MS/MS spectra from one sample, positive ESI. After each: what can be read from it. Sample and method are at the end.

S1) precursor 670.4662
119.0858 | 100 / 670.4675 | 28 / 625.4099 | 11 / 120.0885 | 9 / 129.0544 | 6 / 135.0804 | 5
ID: By mass alone: 129.0544 C6H9O3+, 119.0858 C9H11+. It comes off at 1109 s.

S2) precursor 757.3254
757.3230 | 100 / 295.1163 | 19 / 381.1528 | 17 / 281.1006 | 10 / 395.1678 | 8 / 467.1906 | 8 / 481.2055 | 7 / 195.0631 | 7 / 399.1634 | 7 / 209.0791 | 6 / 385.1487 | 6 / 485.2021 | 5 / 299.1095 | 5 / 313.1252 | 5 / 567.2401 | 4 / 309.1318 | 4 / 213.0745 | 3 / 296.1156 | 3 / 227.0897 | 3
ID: Ion C34H54NaO17+, likely [M+Na]+ of C34H54O17; structure open. Likely class: Carboxylic acids and derivatives. It comes off at 644 s.
Peak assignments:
  195.0631 C8H12NaO4+
  209.0791 C9H14NaO4+
  227.0897 C9H16NaO5+
  299.1095 C12H20NaO7+
  313.1252 C13H22NaO7+
  381.1528 C17H26NaO8+
  385.1487 C18H25O9+
  395.1678 C18H28NaO8+
  467.1906 C23H31O10+
  485.2021 C23H33O11+
  567.2401 C26H40NaO12+
  757.3230 precursor

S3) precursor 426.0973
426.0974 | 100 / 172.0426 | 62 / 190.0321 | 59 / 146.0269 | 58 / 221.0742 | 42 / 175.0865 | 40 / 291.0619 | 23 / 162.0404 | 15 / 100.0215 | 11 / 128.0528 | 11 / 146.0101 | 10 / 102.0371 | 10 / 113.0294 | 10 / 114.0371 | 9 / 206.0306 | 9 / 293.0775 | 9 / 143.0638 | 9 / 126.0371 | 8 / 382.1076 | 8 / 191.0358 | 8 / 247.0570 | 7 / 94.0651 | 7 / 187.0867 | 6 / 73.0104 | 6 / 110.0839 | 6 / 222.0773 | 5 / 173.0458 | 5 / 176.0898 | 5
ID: Ion C18H24N3O3S3+, likely [M+H]+ of C18H23N3O3S3; structure open. It comes off at 603 s.
Ranked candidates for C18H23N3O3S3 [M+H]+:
  15% CN1C(C(=O)O)CSC1C1CSC(C2CSC(c3ccccc3O)=N2)N1C (in silico)
  85% something else
Peak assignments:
  73.0104 C3H5S+
  94.0651 C6H8N+
  100.0215 C4H6NS+
  102.0371 C4H8NS+
  114.0371 C5H8NS+
  126.0371 C6H8NS+
  128.0528 C6H10NS+
  143.0638 C6H11N2S+
  146.0101 C5H8NS2+
  146.0269 C5H8NO2S+
  162.0404 C6H12NS2+
  172.0426 C7H10NO2S+
  175.0865 C10H11N2O+
  187.0867 C11H11N2O+
  190.0321 C10H8NOS+
  206.0306 C7H12NO2S2+
  221.0742 C11H13N2OS+
  291.0619 C14H15N2OS2+
  293.0775 C14H17N2OS2+
  382.1076 C17H24N3OS3+ (loss of CO2)
  426.0974 precursor

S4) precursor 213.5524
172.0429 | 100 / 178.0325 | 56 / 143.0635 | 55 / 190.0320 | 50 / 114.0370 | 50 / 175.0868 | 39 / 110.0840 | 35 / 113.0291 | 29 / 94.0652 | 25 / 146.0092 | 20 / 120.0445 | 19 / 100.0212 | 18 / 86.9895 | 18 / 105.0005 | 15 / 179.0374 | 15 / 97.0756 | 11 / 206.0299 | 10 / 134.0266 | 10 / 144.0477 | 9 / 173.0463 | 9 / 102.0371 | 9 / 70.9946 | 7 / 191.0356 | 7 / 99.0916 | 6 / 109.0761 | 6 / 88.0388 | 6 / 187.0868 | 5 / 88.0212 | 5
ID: No annotation. It comes off at 602 s.

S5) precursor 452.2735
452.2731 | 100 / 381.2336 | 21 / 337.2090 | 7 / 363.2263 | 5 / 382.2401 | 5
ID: The ion is C21H39N3NaO6+. This ion alone may not settle the call. It comes off at 584 s.

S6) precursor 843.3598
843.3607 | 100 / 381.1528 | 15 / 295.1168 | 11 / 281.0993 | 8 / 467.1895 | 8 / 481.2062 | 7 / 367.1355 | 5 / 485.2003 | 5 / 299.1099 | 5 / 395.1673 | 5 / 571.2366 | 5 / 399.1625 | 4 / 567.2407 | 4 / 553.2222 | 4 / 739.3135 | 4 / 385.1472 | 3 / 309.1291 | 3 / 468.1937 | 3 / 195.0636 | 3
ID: Tentative composition C38H60NaO19+. It comes off at 677 s.
Peak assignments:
  195.0636 C8H12NaO4+
  281.0993 C12H18NaO6+
  295.1168 C15H19O6+
  299.1099 C12H20NaO7+
  367.1355 C16H24NaO8+
  381.1528 C17H26NaO8+
  385.1472 C16H26NaO9+
  395.1673 C18H28NaO8+
  399.1625 C17H28NaO9+
  481.2062 C24H33O10+
  567.2407 C26H40NaO12+
  739.3135 C34H52NaO16+
  843.3607 precursor

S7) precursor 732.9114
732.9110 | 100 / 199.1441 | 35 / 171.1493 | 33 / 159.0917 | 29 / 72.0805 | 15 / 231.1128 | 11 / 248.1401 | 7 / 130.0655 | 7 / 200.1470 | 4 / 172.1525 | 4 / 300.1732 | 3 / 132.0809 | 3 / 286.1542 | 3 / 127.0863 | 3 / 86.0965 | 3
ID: By mass alone: 171.1493 C9H19N2O+, 159.0917 C10H11N2+, 132.0809 C9H10N+, 130.0655 C9H8N+, 127.0863 C6H11N2O+, 86.0965 C5H12N+, 72.0805 C4H10N+. Commonly read as 159.0917 (tryptophan immonium), 130.0655 (indole methylene), though other structures fit. It comes off at 677 s.

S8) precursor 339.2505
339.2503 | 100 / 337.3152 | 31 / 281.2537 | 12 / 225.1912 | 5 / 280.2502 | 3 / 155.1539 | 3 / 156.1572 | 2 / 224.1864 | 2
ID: The ion is C18H36NaO4+. This ion alone may not settle the call. It comes off at 804 s.

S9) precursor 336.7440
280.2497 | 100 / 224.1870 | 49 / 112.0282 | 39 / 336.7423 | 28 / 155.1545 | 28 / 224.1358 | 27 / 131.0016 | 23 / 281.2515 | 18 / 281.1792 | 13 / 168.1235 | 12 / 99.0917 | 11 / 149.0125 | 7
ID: By mass alone: 99.0917 C5H11N2+. It comes off at 802 s.

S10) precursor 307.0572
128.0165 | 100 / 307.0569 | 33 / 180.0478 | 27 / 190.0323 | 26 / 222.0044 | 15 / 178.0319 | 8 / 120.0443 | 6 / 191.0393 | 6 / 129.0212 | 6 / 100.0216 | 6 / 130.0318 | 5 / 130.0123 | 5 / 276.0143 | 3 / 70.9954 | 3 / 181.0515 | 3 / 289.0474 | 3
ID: Tentative composition C14H15N2O2S2+. It comes off at 600 s.
Peak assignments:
  100.0216 C4H6NS+
  120.0443 C7H6NO+
  128.0165 C5H6NOS+
  130.0318 C5H8NOS+
  178.0319 C9H8NOS+
  180.0478 C9H10NOS+
  190.0323 C10H8NOS+
  222.0044 C10H8NOS2+ (loss of C4H7NO)
  307.0569 precursor

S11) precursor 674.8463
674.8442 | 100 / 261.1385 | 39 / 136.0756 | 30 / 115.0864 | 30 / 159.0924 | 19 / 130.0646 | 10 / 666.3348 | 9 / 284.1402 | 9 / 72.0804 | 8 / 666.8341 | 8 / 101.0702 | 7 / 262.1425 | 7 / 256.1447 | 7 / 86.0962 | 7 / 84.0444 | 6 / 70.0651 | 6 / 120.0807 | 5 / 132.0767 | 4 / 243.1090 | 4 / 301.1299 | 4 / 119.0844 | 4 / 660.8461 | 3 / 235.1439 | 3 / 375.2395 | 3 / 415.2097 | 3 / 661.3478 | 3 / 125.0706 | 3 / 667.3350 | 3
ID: By mass alone: 136.0756 C8H10NO+, 130.0646 C9H8N+, 125.0706 C6H9N2O+, 120.0807 C8H10N+, 115.0864 C5H11N2O+, 86.0962 C5H12N+, 84.0444 C4H6NO+, 72.0804 C4H10N+, 70.0651 C4H8N+. Commonly read as 136.0756 (tyrosine immonium), 130.0646 (indole methylene), 86.0962 (leucine or isoleucine immonium), though other structures fit. It comes off at 624 s.

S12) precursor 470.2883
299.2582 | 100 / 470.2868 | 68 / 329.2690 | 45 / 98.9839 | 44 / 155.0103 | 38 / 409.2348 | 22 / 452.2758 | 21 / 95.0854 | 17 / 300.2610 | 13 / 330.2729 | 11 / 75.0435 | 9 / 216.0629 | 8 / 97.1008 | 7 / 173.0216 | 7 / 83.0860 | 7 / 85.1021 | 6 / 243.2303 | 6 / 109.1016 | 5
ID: Tentatively the lipid LPE 16:0;O (C21H44NO8P, [M+H]+). It comes off at 639 s.
Peak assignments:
  75.0435 C3H7O2+
  83.0860 C6H11+
  85.1021 C6H13+
  95.0854 C7H11+
  97.1008 C7H13+
  98.9839 H4O4P+
  109.1016 C8H13+
  155.0103 C3H8O5P+
  173.0216 C3H10O6P+
  216.0629 C5H15NO6P+
  299.2582 C18H35O3+
  329.2690 C19H37O4+
  409.2348 C19H38O7P+ (loss of C2H7NO)
  452.2758 C21H43NO7P+ (loss of H2O)
  470.2868 precursor

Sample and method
Species: Burkholderia cenocepacia
Instrument: impact II
Sample: medium: synthetic CF sputum medium (SCFM2); genotype: hmgA mutant (pyomelanin-producing); method: positive mode, impact II; strain: K56-2
Data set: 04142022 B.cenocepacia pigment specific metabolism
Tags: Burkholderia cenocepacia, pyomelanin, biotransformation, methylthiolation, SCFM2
